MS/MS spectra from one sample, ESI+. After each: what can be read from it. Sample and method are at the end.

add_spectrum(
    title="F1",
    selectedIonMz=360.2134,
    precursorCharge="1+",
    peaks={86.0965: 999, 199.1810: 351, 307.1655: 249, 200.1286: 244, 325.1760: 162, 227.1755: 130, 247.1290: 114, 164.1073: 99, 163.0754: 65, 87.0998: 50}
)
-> [M+H]+ of C16H29N3O6; a weak lead is Leu-Leu-Asp, CC(C)CC(N)C(=O)NC(CC(C)C)C(=O)NC(CC(=O)O)C(=O)O or something close to it. Confidence 0.51. Elutes at 87 s.
Chance of each structure for C16H29N3O6 [M+H]+: 0.26 Leu-Leu-Asp, CC(C)CC(N)C(=O)NC(CC(C)C)C(=O)NC(CC(=O)O)C(=O)O; 0.07 Leu-Ile-Asp, CCC(C)C(NC(=O)C(N)CC(C)C)C(=O)NC(CC(=O)O)C(=O)O; 0.05 Ile-Leu-Asp, CCC(C)C(N)C(=O)NC(CC(C)C)C(=O)NC(CC(=O)O)C(=O)O; 0.05 Ile-Ile-Asp, CCC(C)C(N)C(=O)NC(C(=O)NC(CC(=O)O)C(=O)O)C(C)CC; 0.57 not listed
Peak assignments: 325.1760 = C16H25N2O5+; 307.1655 = C16H23N2O4+; 247.1290 = C10H19N2O5+; 227.1755 = C12H23N2O2+; 200.1286 = C10H18NO3+; 199.1810 = C11H23N2O+; 164.1073 = C10H14NO+; 163.0754 = C10H11O2+; 86.0965 = C5H12N+

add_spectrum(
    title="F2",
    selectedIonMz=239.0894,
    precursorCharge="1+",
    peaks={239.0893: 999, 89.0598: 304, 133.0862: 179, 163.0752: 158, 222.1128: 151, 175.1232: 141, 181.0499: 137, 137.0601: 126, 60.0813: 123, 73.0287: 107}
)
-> Best ion formula, uncertain: C10H16NaO5+. This ion alone may not settle the call. Confidence 0.76. Elutes at 88 s.
Peak assignments: 239.0893 = C10H16NaO5+ (precursor); 163.0752 = C10H11O2+; 137.0601 = C8H9O2+; 133.0862 = C6H13O3+; 89.0598 = C4H9O2+; 73.0287 = C3H5O2+

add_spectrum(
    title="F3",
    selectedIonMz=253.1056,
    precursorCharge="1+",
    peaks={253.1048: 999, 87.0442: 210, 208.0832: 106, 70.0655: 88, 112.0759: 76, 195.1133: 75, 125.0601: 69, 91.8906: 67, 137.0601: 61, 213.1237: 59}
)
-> Mass differences fit CH3NO to 208.0832. By mass alone: 137.0601 C8H9O2+, 125.0601 C7H9O2+, 112.0759 C6H10NO+, 87.0442 C4H7O2+, 70.0655 C4H8N+. Commonly read as 70.0655 (proline immonium), though other structures fit. Formula: undetermined. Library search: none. Elutes at 88 s.

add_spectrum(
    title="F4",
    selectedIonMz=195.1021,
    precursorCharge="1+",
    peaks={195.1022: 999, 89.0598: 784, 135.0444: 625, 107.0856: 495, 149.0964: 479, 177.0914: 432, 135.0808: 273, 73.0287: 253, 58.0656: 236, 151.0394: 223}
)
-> Likely formula C11H14O3 ([M+H]+, ion C11H15O3+). Confidence 0.81. Elutes at 89 s.
Peak assignments: 195.1022 = C11H15O3+ (precursor); 177.0914 = C11H13O2+; 151.0394 = C8H7O3+; 149.0964 = C10H13O+; 135.0808 = C9H11O+; 135.0444 = C8H7O2+; 107.0856 = C8H11+; 73.0287 = C3H5O2+

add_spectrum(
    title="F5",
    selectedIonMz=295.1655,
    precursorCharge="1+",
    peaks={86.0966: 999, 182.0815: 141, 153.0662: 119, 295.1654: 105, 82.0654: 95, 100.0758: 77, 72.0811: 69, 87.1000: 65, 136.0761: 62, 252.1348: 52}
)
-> Likely H-Leu-Tyr-OH, CC(C)CC(N)C(=O)NC(Cc1ccc(O)cc1)C(=O)O or a close isomer (C15H22N2O4, [M+H]+). Likely class: Carboxylic acids and derivatives. Confidence 0.74. Elutes at 89 s.
Chance of each structure for C15H22N2O4 [M+H]+: 0.44 H-Leu-Tyr-OH, CC(C)CC(N)C(=O)NC(Cc1ccc(O)cc1)C(=O)O; 0.25 Ile-Tyr, CCC(C)C(N)C(=O)NC(Cc1ccc(O)cc1)C(=O)O; 0.31 not listed
Peak assignments: 295.1654 = C15H23N2O4+ (precursor); 182.0815 = C9H12NO3+; 153.0662 = C7H9N2O2+; 136.0761 = C8H10NO+; 100.0758 = C5H10NO+; 86.0966 = C5H12N+; 82.0654 = C5H8N+; 72.0811 = C4H10N+

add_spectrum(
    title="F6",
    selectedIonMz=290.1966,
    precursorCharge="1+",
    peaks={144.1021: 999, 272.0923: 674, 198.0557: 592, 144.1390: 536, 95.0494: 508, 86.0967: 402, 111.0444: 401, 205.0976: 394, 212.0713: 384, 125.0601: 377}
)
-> Best ion formula, uncertain: C14H28NO5+. Confidence 0.58. Elutes at 90 s.
Peak assignments: 144.1390 = C8H18NO+; 144.1021 = C7H14NO2+; 125.0601 = C7H9O2+; 111.0444 = C6H7O2+; 95.0494 = C6H7O+; 86.0967 = C5H12N+

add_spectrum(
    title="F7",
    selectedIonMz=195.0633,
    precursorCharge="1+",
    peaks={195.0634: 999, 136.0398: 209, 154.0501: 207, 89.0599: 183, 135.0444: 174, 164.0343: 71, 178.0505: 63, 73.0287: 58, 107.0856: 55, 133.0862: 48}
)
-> Composition C8H12NaO4+; not identified further. This ion alone may not settle the call. Elutes at 92 s.

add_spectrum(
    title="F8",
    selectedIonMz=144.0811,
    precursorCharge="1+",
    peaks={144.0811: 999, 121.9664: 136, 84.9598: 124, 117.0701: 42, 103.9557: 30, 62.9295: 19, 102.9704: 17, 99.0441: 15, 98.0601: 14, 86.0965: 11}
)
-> Best ion formula, uncertain: C10H10N+. This scan alone may not settle the call. Elutes at 93 s.

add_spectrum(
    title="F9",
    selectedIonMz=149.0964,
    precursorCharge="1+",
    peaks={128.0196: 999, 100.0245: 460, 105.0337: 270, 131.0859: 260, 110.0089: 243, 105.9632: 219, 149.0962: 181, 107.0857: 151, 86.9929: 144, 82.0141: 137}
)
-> Best ion formula, uncertain: C10H13O+. Some main peaks are unassigned, so the spectrum may be mixed. Elutes at 94 s.

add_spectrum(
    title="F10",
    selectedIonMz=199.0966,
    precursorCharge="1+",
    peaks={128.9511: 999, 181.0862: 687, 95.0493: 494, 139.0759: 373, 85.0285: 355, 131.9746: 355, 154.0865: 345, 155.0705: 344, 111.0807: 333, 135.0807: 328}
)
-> Mass differences fit H2O to 181.0862, C2H4O2 to 139.0759, CH2O2 + H2O to 135.0807. By mass alone: 155.0705 C8H11O3+, 154.0865 C8H12NO2+, 139.0759 C8H11O2+, 135.0807 C9H11O+, 111.0807 C7H11O+, 95.0493 C6H7O+, 85.0285 C4H5O2+. Formula: undetermined. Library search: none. Elutes at 94 s.

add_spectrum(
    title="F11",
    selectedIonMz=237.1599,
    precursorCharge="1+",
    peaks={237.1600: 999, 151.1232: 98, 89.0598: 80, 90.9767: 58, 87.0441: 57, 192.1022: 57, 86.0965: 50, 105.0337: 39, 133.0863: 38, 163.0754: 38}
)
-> Best ion formula, uncertain: C13H21N2O2+. This scan alone may not settle the call. Confidence 0.82. Elutes at 95 s.
Peak assignments: 237.1600 = C13H21N2O2+ (precursor); 192.1022 = C11H14NO2+; 163.0754 = C10H11O2+; 151.1232 = C9H15N2+; 105.0337 = C7H5O+; 87.0441 = C4H7O2+; 86.0965 = C5H12N+

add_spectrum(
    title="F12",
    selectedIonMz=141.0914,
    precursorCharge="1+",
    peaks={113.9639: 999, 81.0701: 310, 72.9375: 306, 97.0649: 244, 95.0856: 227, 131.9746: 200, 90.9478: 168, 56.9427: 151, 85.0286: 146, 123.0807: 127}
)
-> Likely formula C8H12O2 ([M+H]+, ion C8H13O2+). Some main peaks are unassigned, so the spectrum may be mixed. Elutes at 95 s.

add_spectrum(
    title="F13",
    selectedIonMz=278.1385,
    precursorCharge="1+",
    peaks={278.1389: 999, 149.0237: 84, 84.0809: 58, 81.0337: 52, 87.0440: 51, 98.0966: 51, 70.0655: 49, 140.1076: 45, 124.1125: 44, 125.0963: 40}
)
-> Best ion formula, uncertain: C15H20NO4+. Confidence 0.61. Elutes at 95 s.
Peak assignments: 278.1389 = C15H20NO4+ (precursor); 149.0237 = C8H5O3+; 140.1076 = C8H14NO+; 125.0963 = C8H13O+; 124.1125 = C8H14N+; 98.0966 = C6H12N+; 87.0440 = C4H7O2+; 84.0809 = C5H10N+; 81.0337 = C5H5O+; 70.0655 = C4H8N+

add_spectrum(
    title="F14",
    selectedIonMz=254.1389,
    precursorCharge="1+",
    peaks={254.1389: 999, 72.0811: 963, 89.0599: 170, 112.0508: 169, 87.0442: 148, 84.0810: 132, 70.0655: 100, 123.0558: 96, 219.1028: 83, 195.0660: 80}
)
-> Likely formula C13H19NO4 ([M+H]+, ion C13H20NO4+). Confidence 0.77. Elutes at 96 s.
Chance of each structure for C13H19NO4 [M+H]+: 0.15 2-(dimethylamino)ethyl 2-(4-methoxyphenoxy)acetate, COc1ccc(OCC(=O)OCCN(C)C)cc1; 0.03 2-(dimethylamino)ethyl 2-(2-methoxyphenoxy)acetate, COc1ccccc1OCC(=O)OCCN(C)C; 0.82 not listed
Peak assignments: 254.1389 = C13H20NO4+ (precursor); 219.1028 = C13H15O3+; 195.0660 = C10H11O4+; 89.0599 = C4H9O2+; 87.0442 = C4H7O2+; 84.0810 = C5H10N+; 72.0811 = C4H10N+; 70.0655 = C4H8N+

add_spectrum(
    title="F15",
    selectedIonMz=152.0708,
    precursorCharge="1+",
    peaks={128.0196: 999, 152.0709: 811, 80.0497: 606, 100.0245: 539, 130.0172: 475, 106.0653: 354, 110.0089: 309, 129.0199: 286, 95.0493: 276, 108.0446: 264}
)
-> Composition C8H10NO2+; not identified further. Possibly formed in the source. Some main peaks are unassigned, so the spectrum may be mixed. Elutes at 96 s.

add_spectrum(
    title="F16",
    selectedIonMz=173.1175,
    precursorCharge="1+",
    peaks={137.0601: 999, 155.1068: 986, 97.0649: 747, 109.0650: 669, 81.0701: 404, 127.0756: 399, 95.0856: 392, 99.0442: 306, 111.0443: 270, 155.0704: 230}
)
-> Likely formula C9H16O3 ([M+H]+, ion C9H17O3+). Confidence 0.95. Elutes at 98 s.
Peak assignments: 155.1068 = C9H15O2+; 127.0756 = C7H11O2+; 111.0443 = C6H7O2+; 109.0650 = C7H9O+; 99.0442 = C5H7O2+; 97.0649 = C6H9O+; 95.0856 = C7H11+; 81.0701 = C6H9+

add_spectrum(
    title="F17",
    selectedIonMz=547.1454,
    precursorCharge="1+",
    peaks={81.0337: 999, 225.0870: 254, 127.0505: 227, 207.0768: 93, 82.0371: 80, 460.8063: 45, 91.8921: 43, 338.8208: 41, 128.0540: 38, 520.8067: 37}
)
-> By mass alone: 127.0505 C5H7N2O2+, 81.0337 C5H5O+. Formula: undetermined. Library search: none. Elutes at 98 s.

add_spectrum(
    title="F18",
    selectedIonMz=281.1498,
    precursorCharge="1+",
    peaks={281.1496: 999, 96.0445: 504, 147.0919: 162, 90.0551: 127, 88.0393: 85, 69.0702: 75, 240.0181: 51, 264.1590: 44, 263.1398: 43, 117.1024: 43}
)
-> Best ion formula, uncertain: C14H21N2O4+. Confidence 0.60. Elutes at 99 s.
Peak assignments: 281.1496 = C14H21N2O4+ (precursor); 263.1398 = C14H19N2O3+; 147.0919 = C9H11N2+; 117.1024 = C5H13N2O+; 96.0445 = C5H6NO+; 90.0551 = C3H8NO2+; 88.0393 = C3H6NO2+; 69.0702 = C5H9+

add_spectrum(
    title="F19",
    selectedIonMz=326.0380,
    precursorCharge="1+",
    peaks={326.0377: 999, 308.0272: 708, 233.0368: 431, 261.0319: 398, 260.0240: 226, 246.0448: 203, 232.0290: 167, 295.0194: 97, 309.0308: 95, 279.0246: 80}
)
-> Likely Urothion, CSc1c(C(O)CO)sc2nc3nc(N)[nH]c(=O)c3nc12 (C11H11N5O3S2, [M+H]+). Likely class: Pteridines and derivatives. Confidence 0.77. Elutes at 99 s.
Chance of each structure for C11H11N5O3S2 [M+H]+: 0.77 Urothion, CSc1c(C(O)CO)sc2nc3nc(N)[nH]c(=O)c3nc12; 0.23 not listed
Peak assignments: 326.0377 = C11H12N5O3S2+ (precursor); 308.0272 = C11H10N5O2S2+; 295.0194 = C10H9N5O2S2+•; 279.0246 = C10H9N5OS2+•; 261.0319 = C10H7N5O2S+•; 260.0240 = C10H6N5O2S+; 246.0448 = C10H8N5OS+; 233.0368 = C9H7N5OS+•; 232.0290 = C9H6N5OS+

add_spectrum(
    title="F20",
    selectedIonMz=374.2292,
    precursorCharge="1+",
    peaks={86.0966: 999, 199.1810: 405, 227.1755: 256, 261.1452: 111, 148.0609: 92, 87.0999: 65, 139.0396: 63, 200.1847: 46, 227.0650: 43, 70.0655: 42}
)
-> [M+H]+ of C17H31N3O6; a weak lead is Ile-Ile-Glu, CCC(C)C(N)C(=O)NC(C(=O)NC(CCC(=O)O)C(=O)O)C(C)CC or something close to it. Confidence 0.51. Elutes at 100 s.
Chance of each structure for C17H31N3O6 [M+H]+: 0.16 Ile-Ile-Glu, CCC(C)C(N)C(=O)NC(C(=O)NC(CCC(=O)O)C(=O)O)C(C)CC; 0.10 Leu-Leu-Glu, CC(C)CC(N)C(=O)NC(CC(C)C)C(=O)NC(CCC(=O)O)C(=O)O; 0.07 Ile-Leu-Glu, CCC(C)C(N)C(=O)NC(CC(C)C)C(=O)NC(CCC(=O)O)C(=O)O; 0.05 Leu-Ile-Glu, CCC(C)C(NC(=O)C(N)CC(C)C)C(=O)NC(CCC(=O)O)C(=O)O; 0.62 not listed
Peak assignments: 261.1452 = C11H21N2O5+; 227.1755 = C12H23N2O2+; 199.1810 = C11H23N2O+; 148.0609 = C5H10NO4+; 139.0396 = C7H7O3+; 86.0966 = C5H12N+; 70.0655 = C4H8N+

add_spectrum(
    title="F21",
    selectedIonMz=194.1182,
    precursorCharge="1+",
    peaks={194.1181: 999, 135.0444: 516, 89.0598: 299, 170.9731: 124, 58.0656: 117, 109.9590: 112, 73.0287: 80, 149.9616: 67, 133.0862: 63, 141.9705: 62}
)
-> Best ion formula, uncertain: C11H16NO2+. Confidence 0.66. Elutes at 101 s.
Chance of each structure for C11H16NO2 [M]+: 0.29 (3-carboxyphenyl)methyl-trimethylazanium, C[N+](C)(C)Cc1cccc(C(=O)O)c1; 0.05 (4-carboxyphenyl)methyl-trimethylazanium, C[N+](C)(C)Cc1ccc(C(=O)O)cc1; 0.66 not listed
Peak assignments: 194.1181 = C11H16NO2+ (precursor); 135.0444 = C8H7O2+; 73.0287 = C3H5O2+; 58.0656 = C3H8N+

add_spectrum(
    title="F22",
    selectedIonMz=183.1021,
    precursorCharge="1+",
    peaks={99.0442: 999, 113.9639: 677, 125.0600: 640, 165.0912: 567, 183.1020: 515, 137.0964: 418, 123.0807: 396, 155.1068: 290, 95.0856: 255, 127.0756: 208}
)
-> Likely formula C10H14O3 ([M+H]+, ion C10H15O3+). Confidence 0.85. Elutes at 101 s.
Peak assignments: 183.1020 = C10H15O3+ (precursor); 165.0912 = C10H13O2+; 155.1068 = C9H15O2+; 137.0964 = C9H13O+; 127.0756 = C7H11O2+; 125.0600 = C7H9O2+; 123.0807 = C8H11O+; 99.0442 = C5H7O2+; 95.0856 = C7H11+

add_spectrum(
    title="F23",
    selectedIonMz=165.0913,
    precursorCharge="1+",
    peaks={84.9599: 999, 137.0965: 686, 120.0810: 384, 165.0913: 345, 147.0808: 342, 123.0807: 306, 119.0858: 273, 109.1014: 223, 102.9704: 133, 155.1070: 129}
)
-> Mass differences fit H2O to 147.0808, CO to 137.0965, C2H2O to 123.0807, CH2O2 to 119.0858. By mass alone: 137.0965 C9H13O+, 123.0807 C8H11O+, 120.0810 C8H10N+, 119.0858 C9H11+, 109.1014 C8H13+. Commonly read as 120.0810 (phenylalanine immonium), though other structures fit. Formula: undetermined. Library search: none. Elutes at 102 s.

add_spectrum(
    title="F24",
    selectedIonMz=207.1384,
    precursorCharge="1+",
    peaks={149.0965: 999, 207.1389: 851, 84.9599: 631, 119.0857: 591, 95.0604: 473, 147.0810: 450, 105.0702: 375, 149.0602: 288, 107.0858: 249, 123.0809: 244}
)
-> Best ion formula, uncertain: C13H19O2+. Confidence 0.86. Elutes at 102 s.
Chance of each structure for C13H18O2 [M+H]+: 0.25 CC1=CCC2(O1)C(C)=CC(=O)CC2(C)C; 0.75 not listed
Peak assignments: 207.1389 = C13H19O2+ (precursor); 149.0965 = C10H13O+; 149.0602 = C9H9O2+; 147.0810 = C10H11O+; 123.0809 = C8H11O+; 119.0857 = C9H11+; 107.0858 = C8H11+; 105.0702 = C8H9+

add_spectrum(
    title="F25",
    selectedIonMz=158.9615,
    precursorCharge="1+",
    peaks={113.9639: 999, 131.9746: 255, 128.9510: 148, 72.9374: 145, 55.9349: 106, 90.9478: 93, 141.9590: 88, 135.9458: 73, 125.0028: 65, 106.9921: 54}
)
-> Reads as inorganic or metal-containing ion. Confidence 0.80. Elutes at 104 s.

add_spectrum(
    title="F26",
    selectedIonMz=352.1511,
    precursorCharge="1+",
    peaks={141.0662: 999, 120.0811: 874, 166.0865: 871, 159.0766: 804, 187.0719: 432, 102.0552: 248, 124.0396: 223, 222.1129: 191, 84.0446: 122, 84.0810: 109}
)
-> [M+H]+ of C16H21N3O6; a weak lead is Gly-Glu-Phe, NCC(=O)NC(CCC(=O)O)C(=O)NC(Cc1ccccc1)C(=O)O or something close to it. Likely class: Carboxylic acids and derivatives. Confidence 0.67. Elutes at 104 s.
Chance of each structure for C16H21N3O6 [M+H]+: 0.67 Gly-Glu-Phe, NCC(=O)NC(CCC(=O)O)C(=O)NC(Cc1ccccc1)C(=O)O; 0.04 Glu-Gly-Phe, NC(CCC(=O)O)C(=O)NCC(=O)NC(Cc1ccccc1)C(=O)O; 0.29 not listed
Peak assignments: 222.1129 = C12H16NO3+; 187.0719 = C7H11N2O4+; 166.0865 = C9H12NO2+; 159.0766 = C6H11N2O3+; 141.0662 = C6H9N2O2+; 124.0396 = C6H6NO2+; 120.0811 = C8H10N+; 102.0552 = C4H8NO2+; 84.0810 = C5H10N+; 84.0446 = C4H6NO+

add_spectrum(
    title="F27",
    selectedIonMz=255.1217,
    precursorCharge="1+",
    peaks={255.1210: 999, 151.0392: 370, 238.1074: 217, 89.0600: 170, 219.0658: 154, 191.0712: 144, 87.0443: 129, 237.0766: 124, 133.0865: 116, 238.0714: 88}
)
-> By mass alone: 133.0865 C6H13O3+, 89.0600 C4H9O2+, 87.0443 C4H7O2+. Commonly read as 133.0865 (polyethylene glycol unit), 89.0600 (polyethylene glycol unit), though other structures fit. Formula: undetermined. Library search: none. Elutes at 105 s.

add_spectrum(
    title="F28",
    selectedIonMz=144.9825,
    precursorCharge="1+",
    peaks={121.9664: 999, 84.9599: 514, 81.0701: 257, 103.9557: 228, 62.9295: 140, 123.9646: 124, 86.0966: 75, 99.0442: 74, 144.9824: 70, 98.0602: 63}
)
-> Reads as inorganic or metal-containing ion. This scan alone may not settle the call. Confidence 0.78. Elutes at 106 s.

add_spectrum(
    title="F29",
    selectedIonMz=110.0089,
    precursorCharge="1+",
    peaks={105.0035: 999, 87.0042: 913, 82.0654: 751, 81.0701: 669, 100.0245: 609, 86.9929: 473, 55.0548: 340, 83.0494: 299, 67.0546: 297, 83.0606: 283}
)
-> Reads as magnesium adduct ion (MgC3H4NO2+). Confidence 0.79. Elutes at 106 s.

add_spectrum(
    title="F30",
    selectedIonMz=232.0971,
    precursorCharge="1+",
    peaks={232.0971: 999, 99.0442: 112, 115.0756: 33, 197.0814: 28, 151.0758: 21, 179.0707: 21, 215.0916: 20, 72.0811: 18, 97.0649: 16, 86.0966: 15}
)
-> Best ion formula, uncertain: C13H14NO3+. This scan alone may not settle the call. Confidence 0.80. Elutes at 107 s.
Peak assignments: 232.0971 = C13H14NO3+ (precursor); 179.0707 = C10H11O3+; 151.0758 = C9H11O2+; 99.0442 = C5H7O2+; 97.0649 = C6H9O+

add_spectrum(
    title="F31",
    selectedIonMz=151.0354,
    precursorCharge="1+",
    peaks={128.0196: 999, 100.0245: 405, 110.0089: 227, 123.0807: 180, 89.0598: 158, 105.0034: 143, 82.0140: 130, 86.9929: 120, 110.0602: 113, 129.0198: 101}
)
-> Reads as magnesium adduct ion (MgC5H7N2O2+). Confidence 0.79. Elutes at 107 s.

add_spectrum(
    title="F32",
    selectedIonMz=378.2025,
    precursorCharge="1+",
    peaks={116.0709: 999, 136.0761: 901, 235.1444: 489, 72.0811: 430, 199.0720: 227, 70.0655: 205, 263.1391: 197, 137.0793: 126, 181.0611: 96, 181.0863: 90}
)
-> [M+H]+ of C19H27N3O5; a weak lead is Tyr-Val-Pro, CC(C)C(NC(=O)C(N)Cc1ccc(O)cc1)C(=O)N1CCCC1C(=O)O or something close to it. Likely class: Carboxylic acids and derivatives. Confidence 0.52. Elutes at 108 s.
Chance of each structure for C19H27N3O5 [M+H]+: 0.27 Val-Tyr-Pro, CC(C)C(N)C(=O)NC(Cc1ccc(O)cc1)C(=O)N1CCCC1C(=O)O; 0.20 Tyr-Val-Pro, CC(C)C(NC(=O)C(N)Cc1ccc(O)cc1)C(=O)N1CCCC1C(=O)O; 0.53 not listed
Peak assignments: 263.1391 = C14H19N2O3+; 235.1444 = C13H19N2O2+; 199.0720 = C8H11N2O4+; 181.0863 = C10H13O3+; 181.0611 = C8H9N2O3+; 136.0761 = C8H10NO+; 116.0709 = C5H10NO2+; 72.0811 = C4H10N+; 70.0655 = C4H8N+

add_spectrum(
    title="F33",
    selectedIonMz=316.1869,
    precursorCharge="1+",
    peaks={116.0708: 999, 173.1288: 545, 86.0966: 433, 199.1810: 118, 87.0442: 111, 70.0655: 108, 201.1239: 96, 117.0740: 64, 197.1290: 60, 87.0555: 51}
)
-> [M+H]+ of C14H25N3O5; a weak lead is Ser-Leu-Pro, CC(C)CC(NC(=O)C(N)CO)C(=O)N1CCCC1C(=O)O or something close to it. Likely class: Carboxylic acids and derivatives. Confidence 0.52. Elutes at 108 s.
Chance of each structure for C14H25N3O5 [M+H]+: 0.17 Ser-Ile-Pro, CCC(C)C(NC(=O)C(N)CO)C(=O)N1CCCC1C(=O)O; 0.05 Ser-Leu-Pro, CC(C)CC(NC(=O)C(N)CO)C(=O)N1CCCC1C(=O)O; 0.05 Ile-Ser-Pro, CCC(C)C(N)C(=O)NC(CO)C(=O)N1CCCC1C(=O)O; 0.73 not listed
Peak assignments: 201.1239 = C9H17N2O3+; 199.1810 = C11H23N2O+; 197.1290 = C10H17N2O2+; 173.1288 = C8H17N2O2+; 116.0708 = C5H10NO2+; 87.0555 = C3H7N2O+; 87.0442 = C4H7O2+; 86.0966 = C5H12N+; 70.0655 = C4H8N+

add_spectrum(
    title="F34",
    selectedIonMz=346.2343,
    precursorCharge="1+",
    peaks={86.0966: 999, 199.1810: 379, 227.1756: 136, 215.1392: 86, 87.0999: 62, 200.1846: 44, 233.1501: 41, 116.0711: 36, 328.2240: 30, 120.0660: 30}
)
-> [M+H]+ of C16H31N3O5; a weak lead is Leu-Leu-Thr, CC(C)CC(N)C(=O)NC(CC(C)C)C(=O)NC(C(=O)O)C(C)O or something close to it. Likely class: Polypeptides. Confidence 0.51. Elutes at 108 s.
Peak assignments: 233.1501 = C10H21N2O4+; 227.1756 = C12H23N2O2+; 215.1392 = C10H19N2O3+; 199.1810 = C11H23N2O+; 86.0966 = C5H12N+

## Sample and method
Source: Homo sapiens
Mass spectrometer: Q Exactive
Study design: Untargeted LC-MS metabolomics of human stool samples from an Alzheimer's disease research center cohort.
Material: stool
Data set: U19 Stanford ADRC Samples
